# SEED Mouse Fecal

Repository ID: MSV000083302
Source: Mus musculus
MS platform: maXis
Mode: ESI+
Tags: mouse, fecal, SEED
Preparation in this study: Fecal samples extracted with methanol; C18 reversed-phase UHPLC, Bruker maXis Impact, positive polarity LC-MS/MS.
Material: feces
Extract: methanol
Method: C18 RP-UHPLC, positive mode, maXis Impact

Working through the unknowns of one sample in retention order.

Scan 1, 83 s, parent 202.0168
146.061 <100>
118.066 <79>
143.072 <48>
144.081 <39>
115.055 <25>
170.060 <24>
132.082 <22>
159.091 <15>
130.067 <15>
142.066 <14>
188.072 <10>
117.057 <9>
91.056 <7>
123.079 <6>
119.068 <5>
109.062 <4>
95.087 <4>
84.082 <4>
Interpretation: Formula: undetermined. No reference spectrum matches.

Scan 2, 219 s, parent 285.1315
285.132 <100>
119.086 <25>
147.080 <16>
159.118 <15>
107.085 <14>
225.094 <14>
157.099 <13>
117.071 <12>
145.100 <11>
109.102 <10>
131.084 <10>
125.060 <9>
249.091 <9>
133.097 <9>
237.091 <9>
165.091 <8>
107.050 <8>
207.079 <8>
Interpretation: Low-mass fragments fit 159.118 C12H15+, 119.086 C9H11+, 117.071 C9H9+, 109.102 C8H13+. Formula: undetermined. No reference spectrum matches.

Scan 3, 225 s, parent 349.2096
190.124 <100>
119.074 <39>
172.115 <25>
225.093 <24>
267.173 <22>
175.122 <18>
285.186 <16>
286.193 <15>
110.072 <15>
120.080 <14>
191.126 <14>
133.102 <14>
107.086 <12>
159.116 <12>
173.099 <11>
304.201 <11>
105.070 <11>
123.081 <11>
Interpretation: Low-mass fragments fit 133.102 C10H13+, 107.086 C8H11+, 105.070 C8H9+. Formula: undetermined. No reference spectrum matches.

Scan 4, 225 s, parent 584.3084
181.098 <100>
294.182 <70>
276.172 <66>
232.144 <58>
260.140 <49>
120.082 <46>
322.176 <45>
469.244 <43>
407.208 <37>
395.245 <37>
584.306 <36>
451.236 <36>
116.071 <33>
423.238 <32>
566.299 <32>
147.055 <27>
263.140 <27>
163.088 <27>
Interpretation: Ion formula probably C30H42N5O7+.
Assigned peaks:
- 116.071: C5H10NO2+
- 120.082: C8H10N+
- 147.055: C8H7N2O+
- 163.088: C9H11N2O+
- 181.098: C9H13N2O2+
- 232.144: C13H18N3O+
- 260.140: C14H18N3O2+
- 263.140: C14H19N2O3+
- 276.172: C15H22N3O2+
- 294.182: C15H24N3O3+
- 451.236: C25H31N4O4+
- 469.244: C25H33N4O5+
- 566.299: C30H40N5O6+
- 584.306: C30H42N5O7+ (precursor)

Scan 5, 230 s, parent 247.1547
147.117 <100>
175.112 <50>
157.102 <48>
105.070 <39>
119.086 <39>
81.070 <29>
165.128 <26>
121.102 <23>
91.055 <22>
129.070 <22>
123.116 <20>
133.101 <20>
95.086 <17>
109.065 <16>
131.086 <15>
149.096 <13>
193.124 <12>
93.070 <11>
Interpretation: Tentatively 5-hydroxydodecanedioic acid, O=C(O)CCCCCCC(O)CCCC(=O)O or a related isomer (C12H22O5, [M+H]+).
Candidates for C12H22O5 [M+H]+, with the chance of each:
- 6-hydroxydodecanedioic acid, O=C(O)CCCCCC(O)CCCCC(=O)O: 0.30
- 5-hydroxydodecanedioic acid, O=C(O)CCCCCCC(O)CCCC(=O)O: 0.15
- 3-hydroxydodecanedioic acid, O=C(O)CCCCCCCCC(O)CC(=O)O: 0.09
- none of these: 0.46
Assigned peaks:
- 81.070: C6H9+
- 91.055: C7H7+
- 93.070: C7H9+
- 95.086: C7H11+
- 105.070: C8H9+
- 109.065: C7H9O+
- 119.086: C9H11+
- 121.102: C9H13+
- 123.116: C9H15+
- 129.070: C10H9+
- 131.086: C10H11+
- 133.101: C10H13+
- 147.117: C11H15+
- 149.096: C10H13O+
- 157.102: C12H13+
- 165.128: C11H17O+
- 175.112: C12H15O+
- 193.124: C12H17O2+

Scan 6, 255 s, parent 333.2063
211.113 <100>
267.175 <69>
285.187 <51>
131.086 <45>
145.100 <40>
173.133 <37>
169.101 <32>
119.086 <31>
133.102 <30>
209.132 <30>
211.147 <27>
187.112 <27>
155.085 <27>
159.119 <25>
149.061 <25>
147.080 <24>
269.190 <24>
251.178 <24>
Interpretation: Ion C20H29O4+, likely [M+H]+ of C20H28O4; structure open. This scan alone may not settle the call.
Assigned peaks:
- 119.086: C9H11+
- 131.086: C10H11+
- 133.102: C10H13+
- 145.100: C11H13+
- 147.080: C10H11O+
- 149.061: C9H9O2+
- 155.085: C12H11+
- 159.119: C12H15+
- 169.101: C13H13+
- 173.133: C13H17+
- 187.112: C13H15O+
- 211.147: C16H19+
- 251.178: C19H23+
- 267.175: C19H23O+
- 269.190: C19H25O+
- 285.187: C19H25O2+

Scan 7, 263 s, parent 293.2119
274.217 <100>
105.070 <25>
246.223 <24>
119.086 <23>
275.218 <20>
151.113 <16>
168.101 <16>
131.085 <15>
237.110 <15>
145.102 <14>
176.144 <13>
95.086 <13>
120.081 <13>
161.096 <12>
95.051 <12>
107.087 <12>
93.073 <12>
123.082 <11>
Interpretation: Low-mass fragments fit 145.102 C11H13+, 119.086 C9H11+, 107.087 C8H11+, 95.086 C7H11+, 95.051 C6H7O+. Formula: undetermined. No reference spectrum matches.

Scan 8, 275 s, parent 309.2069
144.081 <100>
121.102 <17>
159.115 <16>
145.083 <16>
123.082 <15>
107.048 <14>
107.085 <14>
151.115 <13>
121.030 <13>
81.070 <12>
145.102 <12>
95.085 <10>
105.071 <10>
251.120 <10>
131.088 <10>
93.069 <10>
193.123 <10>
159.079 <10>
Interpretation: Ion formula probably C18H29O4+. Some main peaks are unassigned, so the spectrum may be mixed.

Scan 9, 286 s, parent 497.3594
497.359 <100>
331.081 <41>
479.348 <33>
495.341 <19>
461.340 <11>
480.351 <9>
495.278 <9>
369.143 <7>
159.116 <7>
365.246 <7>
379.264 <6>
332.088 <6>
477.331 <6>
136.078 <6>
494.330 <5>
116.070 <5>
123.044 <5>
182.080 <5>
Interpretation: Precursor loses H2O to 479.348, 2 H2O to 461.340. Low-mass fragments fit 116.070 C5H10NO2+. Formula: undetermined. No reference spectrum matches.

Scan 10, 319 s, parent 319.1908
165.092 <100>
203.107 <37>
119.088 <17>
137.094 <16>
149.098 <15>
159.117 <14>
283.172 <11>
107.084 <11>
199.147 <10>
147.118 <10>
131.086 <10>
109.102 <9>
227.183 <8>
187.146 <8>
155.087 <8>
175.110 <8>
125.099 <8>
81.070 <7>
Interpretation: Ion C19H27O4+, likely [M+H]+ of C19H26O4; structure open.
Assigned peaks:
- 81.070: C6H9+
- 107.084: C8H11+
- 109.102: C8H13+
- 131.086: C10H11+
- 147.118: C11H15+
- 155.087: C12H11+
- 159.117: C12H15+
- 165.092: C10H13O2+
- 175.110: C12H15O+
- 199.147: C15H19+
- 203.107: C13H15O2+
- 283.172: C19H23O2+

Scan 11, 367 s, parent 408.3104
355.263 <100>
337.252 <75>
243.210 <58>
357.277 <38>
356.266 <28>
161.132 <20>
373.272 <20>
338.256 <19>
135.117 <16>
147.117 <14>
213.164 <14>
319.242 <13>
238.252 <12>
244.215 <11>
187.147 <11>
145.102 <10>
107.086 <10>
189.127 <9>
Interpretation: Tentatively 7alpha-hydroxy-3-oxo-5beta-cholan-24-oate, CC(CCC(=O)O)C1CCC2C3C(O)CC4CC(=O)CCC4(C)C3CCC12C or a related isomer (C24H38O4, [M+NH4]+).
Candidates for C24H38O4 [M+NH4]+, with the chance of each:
- 7alpha-hydroxy-3-oxo-5beta-cholan-24-oate, CC(CCC(=O)O)C1CCC2C3C(O)CC4CC(=O)CCC4(C)C3CCC12C: 0.40
- 12alpha-hydroxy-3-oxo-5beta-cholan-24-oate, CC(CCC(=O)O)C1CCC2C3CCC4CC(=O)CCC4(C)C3CC(O)C12C: 0.24
- 3beta-Hydroxy-11-oxo-5beta-cholan-24-oic Acid, CC(CCC(=O)O)C1CCC2C3CCC4CC(O)CCC4(C)C3C(=O)CC12C: 0.06
- CC(CCC(=O)O)C1CCC2C3CC(=O)C4CC(O)CCC4(C)C3CCC12C: 0.05
- none of these: 0.25
Assigned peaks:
- 107.086: C8H11+
- 135.117: C10H15+
- 145.102: C11H13+
- 147.117: C11H15+
- 161.132: C12H17+
- 187.147: C14H19+
- 189.127: C13H17O+
- 213.164: C16H21+
- 238.252: C16H32N+
- 243.210: C18H27+
- 319.242: C24H31+
- 337.252: C24H33O+
- 355.263: C24H35O2+
- 373.272: C24H37O3+

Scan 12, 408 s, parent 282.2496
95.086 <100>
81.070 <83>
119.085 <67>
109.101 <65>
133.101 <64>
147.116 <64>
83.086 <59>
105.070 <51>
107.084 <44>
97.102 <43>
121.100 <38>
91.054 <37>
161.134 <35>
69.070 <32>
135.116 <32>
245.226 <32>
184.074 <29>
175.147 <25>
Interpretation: Ion formula probably C18H33O2+. What was isolated is the M+1 isotope of that ion.
